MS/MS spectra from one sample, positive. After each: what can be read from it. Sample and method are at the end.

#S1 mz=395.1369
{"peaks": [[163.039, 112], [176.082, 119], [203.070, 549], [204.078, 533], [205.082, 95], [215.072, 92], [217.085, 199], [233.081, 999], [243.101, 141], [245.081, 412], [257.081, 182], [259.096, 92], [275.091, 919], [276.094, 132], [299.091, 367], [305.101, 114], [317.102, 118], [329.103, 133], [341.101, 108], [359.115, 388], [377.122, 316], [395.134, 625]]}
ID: Tentatively aloesin, CC(=O)Cc1cc(=O)c2c(C)cc(O)c(C3OC(CO)C(O)C(O)C3O)c2o1 (C19H22O9, [M+H]+). Class: Organooxygen compounds. Confidence 0.67. It comes off at 1.8 min.
Peak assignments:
  395.134 = precursor
  377.122 = C19H21O8+ (loss of H2O)
  359.115 = C19H19O7+ (loss of 2 H2O)
  341.101 = C19H17O6+ (loss of 3 H2O)
  329.103 = C18H17O6+ (loss of CH6O3)
  317.102 = C17H17O6+ (loss of C2H6O3)
  305.101 = C16H17O6+ (loss of C3H6O3)
  299.091 = C17H15O5+ (loss of C2H8O4)
  275.091 = C15H15O5+ (loss of C4H8O4)
  259.096 = C15H15O4+ (loss of C4H8O5)
  257.081 = C15H13O4+ (loss of C4H10O5)
  245.081 = C14H13O4+ (loss of C5H10O5)
  243.101 = C15H15O3+ (loss of C4H8O6)
  233.081 = C13H13O4+ (loss of C6H10O5)
  217.085 = C13H13O3+ (loss of C6H10O6)
  215.072 = C13H11O3+ (loss of C6H12O6)
  203.070 = C12H11O3+ (loss of C7H12O6)
  163.039 = C9H7O3+
Possible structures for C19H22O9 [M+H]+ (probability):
  aloesin, CC(=O)Cc1cc(=O)c2c(C)cc(O)c(C3OC(CO)C(O)C(O)C3O)c2o1, p=0.67
  CC(=O)Cc1cc(=O)c2c(C)cc(O)c(C3OC(C(O)CO)C(O)C3O)c2o1, p=0.04
  CC(=O)Cc1oc2cc(O)cc(C)c2c(=O)c1C1OC(CO)C(O)C(O)C1O, p=0.04
  not listed, p=0.25

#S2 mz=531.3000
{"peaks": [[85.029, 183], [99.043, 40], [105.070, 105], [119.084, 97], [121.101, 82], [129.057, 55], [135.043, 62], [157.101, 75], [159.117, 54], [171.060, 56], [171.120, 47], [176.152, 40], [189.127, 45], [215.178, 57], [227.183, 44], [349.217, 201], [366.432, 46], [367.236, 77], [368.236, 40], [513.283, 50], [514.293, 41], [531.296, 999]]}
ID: Tentative composition C30H43O8+. Confidence 0.69. It comes off at 2.6 min.
Peak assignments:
  531.296 = precursor
  513.283 = C30H41O7+ (loss of H2O)
  367.236 = C17H35O8+ (loss of C13H8)
  349.217 = C24H29O2+ (loss of C6H14O6)
  215.178 = C16H23+
  189.127 = C13H17O+
  159.117 = C12H15+
  157.101 = C12H13+
  135.043 = C8H7O2+
  121.101 = C9H13+
  119.084 = C9H11+
  105.070 = C8H9+
  99.043 = C5H7O2+
  85.029 = C4H5O2+
Possible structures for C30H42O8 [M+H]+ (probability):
  Proscillaridin, CC1OC(OC2C=C3CCC4C(CCC5(C)C(c6ccc(=O)oc6)CCC45O)C3(C)CC2)C(O)C(O)C1O, p=0.38
  not listed, p=0.62

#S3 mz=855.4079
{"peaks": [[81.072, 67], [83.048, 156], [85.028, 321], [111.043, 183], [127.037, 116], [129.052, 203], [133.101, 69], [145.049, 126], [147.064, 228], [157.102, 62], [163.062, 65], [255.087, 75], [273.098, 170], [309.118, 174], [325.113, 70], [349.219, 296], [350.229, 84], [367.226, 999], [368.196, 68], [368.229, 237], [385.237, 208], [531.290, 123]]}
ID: Likely formula C42H62O18 ([M+H]+, ion C42H63O18+). Class: Steroids and steroid derivatives. Confidence 0.88. It comes off at 2.7 min.
Peak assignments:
  531.290 = C30H43O8+
  385.237 = C24H33O4+
  367.226 = C24H31O3+
  325.113 = C12H21O10+
  309.118 = C12H21O9+
  273.098 = C12H17O7+
  255.087 = C12H15O6+
  157.102 = C12H13+
  147.064 = C6H11O4+
  145.049 = C6H9O4+
  133.101 = C10H13+
  127.037 = C6H7O3+
  111.043 = C6H7O2+
  85.028 = C4H5O2+
  83.048 = C5H7O+
Possible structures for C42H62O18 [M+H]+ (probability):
  Glucoscillaren A, CC1OC(OC2C=C3CCC4C(CCC5(C)C(c6ccc(=O)oc6)CCC45O)C3(C)CC2)C(O)C(O)C1OC1OC(CO)C(OC2OC(CO)C(O)C(O)C2O)C(O)C1O, p=0.43
  CC1OC(OC2C(OC3C(O)C(CO)OC(OC4C=C5CCC6C(CCC7(C)C(c8ccc(=O)oc8)CCC67O)C5(C)CC4)C3O)OC(CO)C(O)C2O)C(O)C(O)C1O, p=0.12
  CC1OC(OC2C(CO)OC(OC3C(CO)OC(OC4C=C5CCC6C(CCC7(C)C(c8ccc(=O)oc8)CCC67O)C5(C)CC4)C(O)C3O)C(O)C2O)C(O)C(O)C1O, p=0.08
  not listed, p=0.37

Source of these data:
Instrument: Maxis II HD Bruker q-TOF
Material: methyl 2-(4,5-dihydroxy-6-methoxy-3,6-dimethyl-2-oxocyclohex-3-en-1-yl)oxy-4-hydroxy-3,6-dimethylbenzoate
Run type: standard
Study: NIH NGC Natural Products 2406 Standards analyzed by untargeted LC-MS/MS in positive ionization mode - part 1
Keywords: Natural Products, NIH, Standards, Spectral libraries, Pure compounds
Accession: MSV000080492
